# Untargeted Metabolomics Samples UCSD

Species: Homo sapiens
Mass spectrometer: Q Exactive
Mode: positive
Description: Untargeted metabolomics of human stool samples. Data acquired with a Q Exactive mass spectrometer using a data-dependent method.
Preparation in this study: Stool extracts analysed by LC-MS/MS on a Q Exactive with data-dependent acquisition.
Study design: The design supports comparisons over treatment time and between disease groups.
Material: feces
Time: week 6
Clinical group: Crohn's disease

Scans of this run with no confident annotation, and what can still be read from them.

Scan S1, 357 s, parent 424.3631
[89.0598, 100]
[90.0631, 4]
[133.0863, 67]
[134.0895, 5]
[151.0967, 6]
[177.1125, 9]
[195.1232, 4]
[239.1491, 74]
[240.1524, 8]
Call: [M+NH4]+ of C22H46O6; probably Laureth-5, CCCCCCCCCCCCOCCOCCOCCOCCOCCO or a near isomer. Class: Organooxygen compounds. (p = 0.78).
Possible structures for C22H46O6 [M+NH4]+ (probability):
- Laureth-5, CCCCCCCCCCCCOCCOCCOCCOCCOCCO, p=49%
- CCCCCCCCCCC(C)OCCOCCOCCOCCOCCO, p=17%
- CCCCCCCCCC(CC)OCCOCCOCCOCCOCCO, p=9%
- CCCCCCCC(CCCC)OCCOCCOCCOCCOCCO, p=4%
- other, p=21%

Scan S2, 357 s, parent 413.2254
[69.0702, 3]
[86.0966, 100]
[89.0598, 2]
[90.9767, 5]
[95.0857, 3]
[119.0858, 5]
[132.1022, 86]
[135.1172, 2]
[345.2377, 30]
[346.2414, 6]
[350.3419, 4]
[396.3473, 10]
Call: By mass alone: 132.1022 C6H14NO2+, 86.0966 C5H12N+.

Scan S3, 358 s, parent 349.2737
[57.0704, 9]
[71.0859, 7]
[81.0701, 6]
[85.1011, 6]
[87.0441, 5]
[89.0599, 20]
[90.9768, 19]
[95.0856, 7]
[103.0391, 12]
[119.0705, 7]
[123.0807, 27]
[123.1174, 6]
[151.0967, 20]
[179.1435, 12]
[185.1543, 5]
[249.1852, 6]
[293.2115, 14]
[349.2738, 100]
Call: Tentative composition C22H37O3+. (p = 0.63)

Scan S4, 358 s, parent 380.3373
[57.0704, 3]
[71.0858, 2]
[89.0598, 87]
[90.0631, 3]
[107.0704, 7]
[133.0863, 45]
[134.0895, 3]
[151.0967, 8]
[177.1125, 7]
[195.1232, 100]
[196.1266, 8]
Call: Tentatively 3,6,9,12-Tetraoxatetracosan-1-ol, CCCCCCCCCCCCOCCOCCOCCOCCO or a related isomer (C20H42O5, [M+NH4]+). Class: Organooxygen compounds. (p = 0.69).
Possible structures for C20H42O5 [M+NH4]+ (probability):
- 3,6,9,12-Tetraoxatetracosan-1-ol, CCCCCCCCCCCCOCCOCCOCCOCCO, p=69%
- 2-[2-[2-(2-dodecan-2-yloxyethoxy)ethoxy]ethoxy]ethanol, CCCCCCCCCCC(C)OCCOCCOCCOCCO, p=9%
- 2-[2-[2-(2-dodecan-3-yloxyethoxy)ethoxy]ethoxy]ethanol, CCCCCCCCCC(CC)OCCOCCOCCOCCO, p=6%
- other, p=16%

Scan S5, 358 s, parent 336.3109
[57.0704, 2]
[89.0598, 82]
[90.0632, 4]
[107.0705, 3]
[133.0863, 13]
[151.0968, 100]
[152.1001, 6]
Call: [M+NH4]+ of C18H38O4; probably Triethylene Glycol Monododecyl Ether, CCCCCCCCCCCCOCCOCCOCCO or a near isomer. Class: Organooxygen compounds. (p = 0.78).
Possible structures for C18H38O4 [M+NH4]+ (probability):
- Triethylene Glycol Monododecyl Ether, CCCCCCCCCCCCOCCOCCOCCO, p=78%
- 2-[2-(2-dodecan-2-yloxyethoxy)ethoxy]ethanol, CCCCCCCCCCC(C)OCCOCCOCCO, p=5%
- 2-[2-(2-dodecan-3-yloxyethoxy)ethoxy]ethanol, CCCCCCCCCC(CC)OCCOCCOCCO, p=4%
- other, p=13%

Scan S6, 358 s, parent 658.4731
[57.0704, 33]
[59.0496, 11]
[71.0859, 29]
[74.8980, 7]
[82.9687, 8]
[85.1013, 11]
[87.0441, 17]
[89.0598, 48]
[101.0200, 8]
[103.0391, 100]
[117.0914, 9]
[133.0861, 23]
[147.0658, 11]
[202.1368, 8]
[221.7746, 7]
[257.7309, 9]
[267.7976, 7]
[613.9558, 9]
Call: Peaks explained: 133.0861 C6H13O3+, 103.0391 C4H7O3+, 89.0598 C4H9O2+, 87.0441 C4H7O2+, 71.0859 C5H11+, 57.0704 C4H9+. Tentatively CCCCCCCCCCCCOCCOCCOCCOCCOCCOCCOCCOCCOCCOCC(=O)O or a related isomer (C32H64O12, [M+NH4]+). Class: Carboxylic acids and derivatives. (p = 0.68).
Possible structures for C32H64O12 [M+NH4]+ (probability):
- CCCCCCCCCCCCOCCOCCOCCOCCOCCOCCOCCOCCOCCOCC(=O)O, p=68%
- other, p=32%

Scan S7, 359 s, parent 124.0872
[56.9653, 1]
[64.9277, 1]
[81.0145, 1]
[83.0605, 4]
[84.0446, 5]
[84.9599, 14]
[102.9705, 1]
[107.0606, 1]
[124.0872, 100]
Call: Tentative composition C6H10N3+. The call may need more than this one scan.

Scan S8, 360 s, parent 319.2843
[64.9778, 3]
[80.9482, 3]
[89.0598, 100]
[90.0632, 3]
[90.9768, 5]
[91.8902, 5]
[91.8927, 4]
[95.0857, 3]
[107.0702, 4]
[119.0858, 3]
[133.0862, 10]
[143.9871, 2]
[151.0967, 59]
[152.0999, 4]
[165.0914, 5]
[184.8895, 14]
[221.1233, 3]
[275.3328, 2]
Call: [M+H]+ of C18H38O4; probably Triethylene Glycol Monododecyl Ether, CCCCCCCCCCCCOCCOCCOCCO or a near isomer. Class: Organooxygen compounds. (p = 0.79).
Possible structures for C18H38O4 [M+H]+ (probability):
- Triethylene Glycol Monododecyl Ether, CCCCCCCCCCCCOCCOCCOCCO, p=79%
- other, p=21%
